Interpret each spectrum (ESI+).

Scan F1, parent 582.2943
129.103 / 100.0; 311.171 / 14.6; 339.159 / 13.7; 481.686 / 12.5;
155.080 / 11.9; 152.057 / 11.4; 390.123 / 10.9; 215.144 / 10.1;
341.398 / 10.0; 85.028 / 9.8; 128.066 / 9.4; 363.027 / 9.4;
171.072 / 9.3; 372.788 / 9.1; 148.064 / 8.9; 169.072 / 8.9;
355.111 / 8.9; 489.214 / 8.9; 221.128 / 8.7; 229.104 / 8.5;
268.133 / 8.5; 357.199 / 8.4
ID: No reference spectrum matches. No confident formula. By mass alone: 129.103 C6H13N2O+, 85.028 C4H5O2+. RT 2.0 min.

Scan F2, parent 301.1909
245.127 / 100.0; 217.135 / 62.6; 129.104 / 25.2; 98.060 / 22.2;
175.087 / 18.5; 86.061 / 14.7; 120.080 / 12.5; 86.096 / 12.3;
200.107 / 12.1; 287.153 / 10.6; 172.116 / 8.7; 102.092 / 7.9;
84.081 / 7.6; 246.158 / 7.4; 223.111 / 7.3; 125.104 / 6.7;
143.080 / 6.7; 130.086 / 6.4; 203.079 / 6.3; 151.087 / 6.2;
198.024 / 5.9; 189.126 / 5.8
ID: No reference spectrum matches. No confident formula. By mass alone: 102.092 C5H12NO+, 98.060 C5H8NO+, 86.096 C5H12N+, 86.061 C4H8NO+, 84.081 C5H10N+. RT 2.1 min.

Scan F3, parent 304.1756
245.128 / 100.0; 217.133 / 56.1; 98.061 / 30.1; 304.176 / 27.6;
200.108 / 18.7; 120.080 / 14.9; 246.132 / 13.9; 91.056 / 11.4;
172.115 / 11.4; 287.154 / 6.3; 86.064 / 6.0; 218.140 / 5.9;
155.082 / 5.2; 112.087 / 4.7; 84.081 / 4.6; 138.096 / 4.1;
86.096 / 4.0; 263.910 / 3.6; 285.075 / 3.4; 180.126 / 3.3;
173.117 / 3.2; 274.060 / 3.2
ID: Likely N=C(N)NCCCC1NC(=O)C(Cc2ccccc2)NC1=O or a close isomer (C15H21N5O2, [M+H]+). Likely class: Carboxylic acids and derivatives. RT 2.1 min.
Chance of each structure for C15H21N5O2 [M+H]+: N=C(N)NCCCC1NC(=O)C(Cc2ccccc2)NC1=O 73%; something else 27%
Annotated peaks: m/z 84.081 C5H10N+; m/z 98.061 C5H8NO+; m/z 112.087 C5H10N3+; m/z 120.080 C8H10N+; m/z 155.082 C7H11N2O2+; m/z 200.108 C13H14NO+; m/z 217.133 C13H17N2O+; m/z 218.140 C11H16N5+; m/z 245.128 C14H17N2O2+; m/z 304.176 C15H22N5O2+ (precursor)

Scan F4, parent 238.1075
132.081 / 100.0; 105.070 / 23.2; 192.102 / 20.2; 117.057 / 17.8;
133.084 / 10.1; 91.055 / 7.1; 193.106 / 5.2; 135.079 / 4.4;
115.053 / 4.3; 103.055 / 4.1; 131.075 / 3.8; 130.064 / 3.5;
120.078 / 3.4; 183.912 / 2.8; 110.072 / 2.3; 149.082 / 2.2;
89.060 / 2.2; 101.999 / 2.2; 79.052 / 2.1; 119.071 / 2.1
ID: [M+H]+ of C12H15NO4; a weak lead is 2-[(2-methoxyacetyl)amino]-3-phenylpropanoic acid, COCC(=O)NC(Cc1ccccc1)C(=O)O or something close to it. Likely class: Carboxylic acids and derivatives. RT 2.2 min.
Chance of each structure for C12H15NO4 [M+H]+: 2-[(2-methoxyacetyl)amino]-3-phenylpropanoic acid, COCC(=O)NC(Cc1ccccc1)C(=O)O 34%; N-lactoyl-phenylalanine, CC(O)C(=O)NC(Cc1ccccc1)C(=O)O 5%; something else 61%
Annotated peaks: m/z 91.055 C7H7+; m/z 103.055 C8H7+; m/z 105.070 C8H9+; m/z 115.053 C9H7+; m/z 117.057 C8H7N+•; m/z 132.081 C9H10N+; m/z 192.102 C11H14NO2+

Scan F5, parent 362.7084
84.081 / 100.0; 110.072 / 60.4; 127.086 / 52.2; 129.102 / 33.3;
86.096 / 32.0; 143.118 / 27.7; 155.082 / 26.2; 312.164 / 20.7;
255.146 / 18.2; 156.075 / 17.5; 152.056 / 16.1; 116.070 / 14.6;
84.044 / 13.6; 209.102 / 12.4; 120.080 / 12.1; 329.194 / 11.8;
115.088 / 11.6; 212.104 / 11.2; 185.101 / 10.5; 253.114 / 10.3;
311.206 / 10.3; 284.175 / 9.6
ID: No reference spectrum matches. No confident formula. By mass alone: 120.080 C8H10N+, 116.070 C5H10NO2+, 86.096 C5H12N+, 84.081 C5H10N+, 84.044 C4H6NO+. RT 2.2 min.

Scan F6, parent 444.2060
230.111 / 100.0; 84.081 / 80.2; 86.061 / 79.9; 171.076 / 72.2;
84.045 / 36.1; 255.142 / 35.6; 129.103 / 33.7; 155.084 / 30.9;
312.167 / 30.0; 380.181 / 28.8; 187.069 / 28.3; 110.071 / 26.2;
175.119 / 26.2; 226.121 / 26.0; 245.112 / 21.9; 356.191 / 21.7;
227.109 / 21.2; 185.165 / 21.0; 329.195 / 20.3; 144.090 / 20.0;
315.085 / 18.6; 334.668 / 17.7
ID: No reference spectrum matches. No confident formula. By mass alone: 171.076 C7H11N2O3+, 110.071 C5H8N3+, 86.061 C4H8NO+, 84.081 C5H10N+. RT 2.2 min.

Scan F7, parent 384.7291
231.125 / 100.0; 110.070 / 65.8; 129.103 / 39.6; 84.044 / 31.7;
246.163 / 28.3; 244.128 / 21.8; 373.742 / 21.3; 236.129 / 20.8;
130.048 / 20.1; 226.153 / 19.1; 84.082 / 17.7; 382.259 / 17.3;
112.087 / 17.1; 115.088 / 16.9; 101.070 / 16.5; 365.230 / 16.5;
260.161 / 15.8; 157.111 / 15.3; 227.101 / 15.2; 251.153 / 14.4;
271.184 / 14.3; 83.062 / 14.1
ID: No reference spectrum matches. No confident formula. By mass alone: 129.103 C6H13N2O+, 112.087 C5H10N3+, 110.070 C5H8N3+, 84.044 C4H6NO+. RT 2.2 min.

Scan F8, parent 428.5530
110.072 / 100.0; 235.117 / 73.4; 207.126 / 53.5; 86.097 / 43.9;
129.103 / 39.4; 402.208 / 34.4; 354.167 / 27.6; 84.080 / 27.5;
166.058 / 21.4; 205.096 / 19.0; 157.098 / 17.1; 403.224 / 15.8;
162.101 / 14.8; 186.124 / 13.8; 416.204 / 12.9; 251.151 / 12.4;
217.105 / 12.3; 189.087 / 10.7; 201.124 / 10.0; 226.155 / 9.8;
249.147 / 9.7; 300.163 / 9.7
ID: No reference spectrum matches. No confident formula. By mass alone: 129.103 C6H13N2O+, 84.080 C5H10N+. RT 2.2 min.

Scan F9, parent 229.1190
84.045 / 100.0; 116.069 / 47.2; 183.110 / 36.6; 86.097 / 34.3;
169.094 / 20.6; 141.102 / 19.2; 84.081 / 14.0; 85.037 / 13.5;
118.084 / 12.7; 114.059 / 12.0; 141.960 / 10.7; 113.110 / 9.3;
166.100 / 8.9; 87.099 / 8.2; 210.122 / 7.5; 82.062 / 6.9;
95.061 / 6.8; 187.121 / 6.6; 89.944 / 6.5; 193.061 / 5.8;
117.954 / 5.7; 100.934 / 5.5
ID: Likely formula C10H16N2O4 ([M+H]+, ion C10H17N2O4+). Likely class: Carboxylic acids and derivatives. RT 2.2 min.
Chance of each structure for C10H16N2O4 [M+H]+: Pyroglutamylvaline, CC(C)C(NC(=O)C1CCC(=O)N1)C(=O)O 23%; something else 77%
Annotated peaks: m/z 84.045 C4H6NO+; m/z 84.081 C5H10N+; m/z 86.097 C5H12N+; m/z 95.061 C5H7N2+; m/z 141.102 C7H13N2O+

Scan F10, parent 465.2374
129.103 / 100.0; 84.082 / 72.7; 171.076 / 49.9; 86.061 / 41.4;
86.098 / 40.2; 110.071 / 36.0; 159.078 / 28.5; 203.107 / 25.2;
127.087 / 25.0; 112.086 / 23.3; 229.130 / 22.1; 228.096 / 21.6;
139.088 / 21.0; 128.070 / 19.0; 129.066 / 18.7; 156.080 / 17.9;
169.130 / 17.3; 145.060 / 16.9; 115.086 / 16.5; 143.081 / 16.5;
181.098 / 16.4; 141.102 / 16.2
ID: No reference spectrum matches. No confident formula. By mass alone: 171.076 C7H11N2O3+, 156.080 C11H10N+, 145.060 C5H9N2O3+, 143.081 C6H11N2O2+, 129.103 C6H13N2O+, 127.087 C6H11N2O+, 115.086 C5H11N2O+, 110.071 C5H8N3+, 86.061 C4H8NO+, 84.082 C5H10N+. RT 2.2 min.

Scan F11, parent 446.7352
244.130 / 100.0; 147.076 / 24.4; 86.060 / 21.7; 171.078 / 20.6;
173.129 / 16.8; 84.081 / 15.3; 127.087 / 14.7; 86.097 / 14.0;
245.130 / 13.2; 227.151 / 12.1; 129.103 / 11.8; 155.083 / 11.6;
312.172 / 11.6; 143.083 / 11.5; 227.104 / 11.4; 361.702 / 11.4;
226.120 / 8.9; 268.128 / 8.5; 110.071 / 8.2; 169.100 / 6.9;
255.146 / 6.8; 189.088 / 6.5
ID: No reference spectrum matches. No confident formula. By mass alone: 147.076 C5H11N2O3+, 129.103 C6H13N2O+, 86.097 C5H12N+, 86.060 C4H8NO+, 84.081 C5H10N+. RT 2.2 min.

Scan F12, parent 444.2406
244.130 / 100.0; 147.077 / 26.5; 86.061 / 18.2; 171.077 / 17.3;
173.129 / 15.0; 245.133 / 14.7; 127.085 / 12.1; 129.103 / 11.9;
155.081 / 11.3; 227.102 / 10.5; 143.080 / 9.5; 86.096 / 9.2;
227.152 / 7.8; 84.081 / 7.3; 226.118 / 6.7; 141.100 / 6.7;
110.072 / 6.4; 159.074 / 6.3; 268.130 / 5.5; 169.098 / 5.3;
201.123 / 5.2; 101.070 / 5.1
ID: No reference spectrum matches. No confident formula. By mass alone: 101.070 C4H9N2O+, 86.096 C5H12N+, 86.061 C4H8NO+, 84.081 C5H10N+. RT 2.2 min.

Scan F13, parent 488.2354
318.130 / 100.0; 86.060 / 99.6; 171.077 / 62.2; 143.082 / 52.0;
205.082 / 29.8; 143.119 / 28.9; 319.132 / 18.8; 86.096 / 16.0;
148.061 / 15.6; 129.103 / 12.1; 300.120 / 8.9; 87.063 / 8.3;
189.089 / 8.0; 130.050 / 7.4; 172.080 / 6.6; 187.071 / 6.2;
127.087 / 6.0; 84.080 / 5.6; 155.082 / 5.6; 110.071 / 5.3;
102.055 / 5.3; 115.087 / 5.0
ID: [M+H]+ of C20H33N5O9; a weak lead is CC(C)CC(NC(=O)CN)C(=O)N1CC(O)CC1C(=O)NCC(=O)NC(CCC(=O)O)C(=O)O or something close to it. RT 2.3 min.
Chance of each structure for C20H33N5O9 [M+H]+: CC(C)CC(NC(=O)CN)C(=O)N1CC(O)CC1C(=O)NCC(=O)NC(CCC(=O)O)C(=O)O 41%; CCC(C)C(NC(=O)CN)C(=O)N1CC(O)CC1C(=O)NCC(=O)NC(CCC(=O)O)C(=O)O (in silico) 4%; something else 55%
Annotated peaks: m/z 84.080 C5H10N+; m/z 86.060 C4H8NO+; m/z 86.096 C5H12N+; m/z 102.055 C4H8NO2+; m/z 110.071 C5H8N3+; m/z 115.087 C5H11N2O+; m/z 127.087 C6H11N2O+; m/z 129.103 C6H13N2O+; m/z 130.050 C5H8NO3+; m/z 143.082 C6H11N2O2+; m/z 143.119 C7H15N2O+; m/z 155.082 C7H11N2O2+; m/z 171.077 C7H11N2O3+; m/z 187.071 C7H11N2O4+; m/z 205.082 C7H13N2O5+; m/z 300.120 C12H18N3O6+; m/z 318.130 C12H20N3O7+

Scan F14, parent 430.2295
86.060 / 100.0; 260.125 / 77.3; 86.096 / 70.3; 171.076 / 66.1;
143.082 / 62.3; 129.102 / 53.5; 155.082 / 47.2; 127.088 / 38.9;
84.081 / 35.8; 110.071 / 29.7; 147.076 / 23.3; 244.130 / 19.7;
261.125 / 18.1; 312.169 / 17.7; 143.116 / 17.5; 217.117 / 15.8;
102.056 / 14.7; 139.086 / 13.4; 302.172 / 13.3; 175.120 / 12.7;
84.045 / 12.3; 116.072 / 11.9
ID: Tentative composition C18H32N5O7+. RT 2.3 min.
Annotated peaks: m/z 84.045 C4H6NO+; m/z 84.081 C5H10N+; m/z 86.060 C4H8NO+; m/z 86.096 C5H12N+; m/z 102.056 C4H8NO2+; m/z 110.071 C5H8N3+; m/z 116.072 C5H10NO2+; m/z 129.102 C6H13N2O+; m/z 139.086 C7H11N2O+; m/z 143.082 C6H11N2O2+; m/z 147.076 C5H11N2O3+; m/z 155.082 C7H11N2O2+; m/z 171.076 C7H11N2O3+; m/z 175.120 C6H15N4O2+; m/z 244.130 C10H18N3O4+; m/z 260.125 C10H18N3O5+; m/z 312.169 C15H24N2O5+•

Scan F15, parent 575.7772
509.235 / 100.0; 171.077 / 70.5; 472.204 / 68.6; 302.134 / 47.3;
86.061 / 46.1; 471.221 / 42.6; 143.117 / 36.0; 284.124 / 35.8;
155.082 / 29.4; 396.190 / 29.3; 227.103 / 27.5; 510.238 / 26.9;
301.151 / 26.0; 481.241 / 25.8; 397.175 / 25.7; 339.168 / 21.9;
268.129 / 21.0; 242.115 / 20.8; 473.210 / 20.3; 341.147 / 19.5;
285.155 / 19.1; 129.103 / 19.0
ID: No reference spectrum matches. No confident formula. By mass alone: 155.082 C7H11N2O2+, 129.103 C6H13N2O+, 86.061 C4H8NO+. RT 2.3 min.

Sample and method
Organism: Cutibacterium acnes
MS platform: maXis
Strain: Propionibacterium acnes HL002PA1
Medium: fecal culture medium with bile salts
Method: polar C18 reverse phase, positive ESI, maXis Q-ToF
Time: 72 h anaerobic incubation
Extract: methanol
Material: bacterial culture
Title: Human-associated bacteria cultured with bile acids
